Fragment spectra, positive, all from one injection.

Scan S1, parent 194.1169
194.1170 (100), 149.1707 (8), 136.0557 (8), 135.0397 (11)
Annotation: Composition C11H16NO2+; not identified further. This scan alone may not settle the call. RT 8.6 min.

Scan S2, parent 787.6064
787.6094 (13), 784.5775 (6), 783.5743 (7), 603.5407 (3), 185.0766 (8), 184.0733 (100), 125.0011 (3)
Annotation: Composition C44H85NO8P+; not identified further. Likely class: Glycerophospholipids. The selected precursor is its M+1 isotope peak. Confidence 0.92. RT 8.3 min.

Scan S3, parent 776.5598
776.5598 (61, precursor), 774.5964 (9), 722.4980 (10), 721.4755 (41), 635.5359 (16), 597.4894 (43, C39H65O4+), 575.5036 (19, C37H67O4+), 392.2883 (23), 386.2758 (22), 385.2714 (59, C18H42O6P+), 307.2943 (11), 184.0726 (100, C9H12O4+•), 146.9817 (40), 125.0006 (11, C2H6O4P+)
Annotation: Composition C45H79NO7P+; not identified further. Likely class: Glycerophospholipids. This scan alone may not settle the call. Confidence 0.95. RT 8.6 min.

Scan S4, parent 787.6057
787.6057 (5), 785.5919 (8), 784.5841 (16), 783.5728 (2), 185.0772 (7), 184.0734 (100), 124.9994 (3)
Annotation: Best ion formula, uncertain: C44H85NO8P+. The selected precursor is its M+1 isotope peak. Confidence 0.80. RT 9.1 min.

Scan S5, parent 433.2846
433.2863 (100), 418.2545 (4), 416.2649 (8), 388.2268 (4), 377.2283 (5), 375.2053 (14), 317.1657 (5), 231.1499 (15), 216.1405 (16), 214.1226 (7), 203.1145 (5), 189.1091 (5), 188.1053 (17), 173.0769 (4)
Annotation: Best ion formula, uncertain: C28H37N2O2+. RT 8.5 min.

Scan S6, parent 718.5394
718.5415 (58, precursor), 716.5606 (6), 580.5396 (6), 579.5209 (12), 578.5239 (58), 577.5199 (100, C37H69O4+), 352.1441 (5), 339.2772 (5), 325.2812 (5), 260.9780 (5), 185.0779 (8), 184.0735 (100, C5H15NO4P+), 129.0671 (4), 125.0017 (9)
Annotation: Composition C39H77NO8P+; not identified further. Likely class: Glycerophospholipids. This scan alone may not settle the call. Confidence 0.98. RT 8.6 min.

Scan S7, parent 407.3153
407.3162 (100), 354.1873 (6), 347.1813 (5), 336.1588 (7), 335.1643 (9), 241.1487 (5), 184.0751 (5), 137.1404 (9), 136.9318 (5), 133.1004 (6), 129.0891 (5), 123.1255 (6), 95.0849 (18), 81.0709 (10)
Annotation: Best ion formula, uncertain: C25H43O4+. RT 8.5 min.

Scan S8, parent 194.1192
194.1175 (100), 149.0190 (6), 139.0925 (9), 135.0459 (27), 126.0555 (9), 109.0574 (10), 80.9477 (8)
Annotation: Mass differences fit C3H9N to 135.0459. By mass alone: 126.0555 C6H8NO2+. No formula scored well. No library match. RT 8.4 min.

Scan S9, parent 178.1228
178.1219 (100, precursor), 156.9976 (11), 119.0491 (14, C8H7O+)
Annotation: Composition C11H16NO+; not identified further. This scan alone may not settle the call. Confidence 0.95. RT 9.0 min.

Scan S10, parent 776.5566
776.5622 (24, precursor), 774.5418 (6), 773.6296 (5), 721.4812 (13), 637.5526 (4), 635.5408 (6, C43H71O3+), 598.4858 (7, C38H64NO4+), 597.4883 (19), 575.5037 (6, C37H67O4+), 465.2354 (4), 392.2872 (4), 385.2742 (28, C25H37O3+), 184.0739 (100, C5H15NO4P+), 146.9824 (26)
Annotation: Best ion formula, uncertain: C45H79NO7P+. Likely class: Glycerophospholipids. Confidence 0.63. RT 9.1 min.

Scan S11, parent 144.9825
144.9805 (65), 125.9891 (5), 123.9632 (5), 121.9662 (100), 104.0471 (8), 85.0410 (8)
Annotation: Reads as inorganic or metal-containing ion. Confidence 0.80. RT 8.9 min.

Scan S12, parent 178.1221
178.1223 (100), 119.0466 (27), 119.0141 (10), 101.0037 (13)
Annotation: Composition C11H16NO+; not identified further. This scan alone may not settle the call. RT 8.4 min.

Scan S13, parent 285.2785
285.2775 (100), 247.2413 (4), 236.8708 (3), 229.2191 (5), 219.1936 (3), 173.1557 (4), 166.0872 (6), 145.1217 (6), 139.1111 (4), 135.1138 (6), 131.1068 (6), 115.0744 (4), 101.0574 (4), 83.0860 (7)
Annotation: By mass alone: 131.1068 C7H15O2+, 83.0860 C6H11+. No formula scored well. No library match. RT 8.9 min.

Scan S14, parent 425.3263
425.3321 (25), 423.3486 (8), 409.3215 (8), 408.3180 (22), 407.3162 (100, C25H43O4+), 385.2381 (11), 337.2737 (49, C21H37O3+), 263.2352 (14), 245.2273 (10, C18H29+), 146.0909 (9), 145.0863 (98, C7H13O3+), 137.1291 (10), 119.0903 (8), 97.0960 (7)
Annotation: Best ion formula, uncertain: C25H45O5+. RT 8.5 min.

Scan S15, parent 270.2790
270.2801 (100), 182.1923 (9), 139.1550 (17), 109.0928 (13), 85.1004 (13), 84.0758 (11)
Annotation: Best ion formula, uncertain: C17H36NO+. RT 8.8 min.

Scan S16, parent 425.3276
425.3297 (9, precursor), 423.3461 (11), 408.3172 (36), 407.3167 (100, C25H43O4+), 337.2744 (87, C21H37O3+), 312.1774 (8), 263.2370 (18, C18H31O+), 245.2255 (12), 168.0676 (8), 161.1320 (9, C12H17+), 146.0952 (9), 145.0871 (90, C7H13O3+), 121.1071 (9), 81.0719 (12)
Annotation: Best ion formula, uncertain: C25H45O5+. RT 8.5 min.

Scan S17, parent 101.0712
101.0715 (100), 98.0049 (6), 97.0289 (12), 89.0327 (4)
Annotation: Best ion formula, uncertain: C4H9N2O+. This scan alone may not settle the call. RT 8.9 min.

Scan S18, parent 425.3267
425.3211 (15), 423.7792 (8), 408.3162 (29), 407.3156 (100, C25H43O4+), 385.2368 (17), 338.2804 (17), 337.2730 (47, C21H37O3+), 263.2370 (21, C18H31O+), 263.2020 (9, C17H27O2+), 149.1372 (8), 145.0867 (80, C7H13O3+), 123.1160 (8), 95.0854 (9, C7H11+), 84.0928 (8)
Annotation: Best ion formula, uncertain: C25H45O5+. RT 8.5 min.

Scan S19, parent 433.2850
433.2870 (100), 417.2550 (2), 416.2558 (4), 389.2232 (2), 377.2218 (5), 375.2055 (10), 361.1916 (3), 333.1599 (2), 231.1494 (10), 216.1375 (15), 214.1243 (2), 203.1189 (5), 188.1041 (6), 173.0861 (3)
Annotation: Composition C28H37N2O2+; not identified further. RT 8.6 min.

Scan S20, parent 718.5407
718.5380 (47, precursor), 716.5585 (11), 579.5328 (4), 578.5253 (44), 577.5196 (100, C37H69O4+), 577.4474 (7), 575.4973 (7), 532.6952 (4), 478.3188 (5), 340.2966 (5), 313.2824 (8), 221.0947 (4, C9H18O4P+), 185.0769 (7), 184.0723 (78, C9H12O4+•)
Annotation: Composition C39H77NO8P+; not identified further. Likely class: Glycerophospholipids. This scan alone may not settle the call. Confidence 0.92. RT 8.4 min.

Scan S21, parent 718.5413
718.5353 (45, precursor), 716.5576 (11), 593.5304 (7), 578.5224 (44), 577.5209 (88, C37H69O4+), 538.5270 (7), 520.5020 (19), 407.1592 (14), 264.2724 (16), 204.0853 (46), 186.0763 (13), 184.0728 (100, C5H15NO4P+), 144.0662 (7, C6H10NO3+), 138.0532 (8)
Annotation: Composition C39H77NO8P+; not identified further. Likely class: Glycerophospholipids. This scan alone may not settle the call. Confidence 0.92. RT 8.5 min.

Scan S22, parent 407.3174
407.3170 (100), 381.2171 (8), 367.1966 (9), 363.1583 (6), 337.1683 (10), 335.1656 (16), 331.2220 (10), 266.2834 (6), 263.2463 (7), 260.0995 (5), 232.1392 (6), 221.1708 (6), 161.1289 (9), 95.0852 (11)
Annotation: Best ion formula, uncertain: C25H43O4+. This scan alone may not settle the call. RT 8.5 min.

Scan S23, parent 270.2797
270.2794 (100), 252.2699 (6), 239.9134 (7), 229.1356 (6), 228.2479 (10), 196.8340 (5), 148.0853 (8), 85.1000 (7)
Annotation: Best ion formula, uncertain: C17H36NO+. This scan alone may not settle the call. RT 8.9 min.

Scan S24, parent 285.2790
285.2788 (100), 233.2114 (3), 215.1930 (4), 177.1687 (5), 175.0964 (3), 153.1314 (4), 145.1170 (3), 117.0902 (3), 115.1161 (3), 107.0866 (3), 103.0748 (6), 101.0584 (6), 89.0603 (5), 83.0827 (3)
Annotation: Composition C18H37O2+; not identified further. RT 9.0 min.

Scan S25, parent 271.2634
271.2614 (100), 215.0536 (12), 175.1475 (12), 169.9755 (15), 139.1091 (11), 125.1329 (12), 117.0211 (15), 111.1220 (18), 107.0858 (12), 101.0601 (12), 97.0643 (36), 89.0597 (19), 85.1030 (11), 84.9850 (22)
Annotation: By mass alone: 125.1329 C9H17+, 101.0601 C5H9O2+, 89.0597 C4H9O2+. Often a marker: 89.0597 (polyethylene glycol unit); isomers are possible. No formula scored well. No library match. RT 8.4 min.

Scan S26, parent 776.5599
776.5590 (40, precursor), 722.4812 (8), 721.4737 (17), 635.5357 (7), 597.4854 (17, C32H70O7P+), 575.4971 (10), 392.2894 (13), 387.2813 (9), 385.2744 (36, C25H37O3+), 307.2988 (7, C21H39O+), 184.0733 (100, C5H15NO4P+), 146.9815 (35), 124.9988 (8), 79.0558 (7)
Annotation: Best ion formula, uncertain: C45H79NO7P+. Confidence 0.53. RT 8.7 min.

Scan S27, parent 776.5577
776.5638 (17, precursor), 774.5964 (13), 721.4797 (12), 635.5402 (7, C43H71O3+), 597.4876 (17), 575.4996 (8), 389.3042 (7, C25H41O3+), 386.2763 (6), 385.2758 (22, C25H37O3+), 184.0738 (100, C5H15NO4P+), 146.9811 (23), 131.0867 (7), 119.0883 (6), 107.0846 (5)
Annotation: Best ion formula, uncertain: C45H79NO7P+. Likely class: Glycerophospholipids. Confidence 0.63. RT 9.4 min.

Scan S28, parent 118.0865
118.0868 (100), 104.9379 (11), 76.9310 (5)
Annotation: Best ion formula, uncertain: C5H12NO2+. RT 8.7 min.

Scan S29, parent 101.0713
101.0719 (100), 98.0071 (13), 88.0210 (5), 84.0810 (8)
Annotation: Composition C4H9N2O+; not identified further. This scan alone may not settle the call. RT 8.9 min.

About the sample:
Organism or sample type: Mus musculus
Mass spectrometer: maXis
Project: CalTech murine model autism study
Keywords: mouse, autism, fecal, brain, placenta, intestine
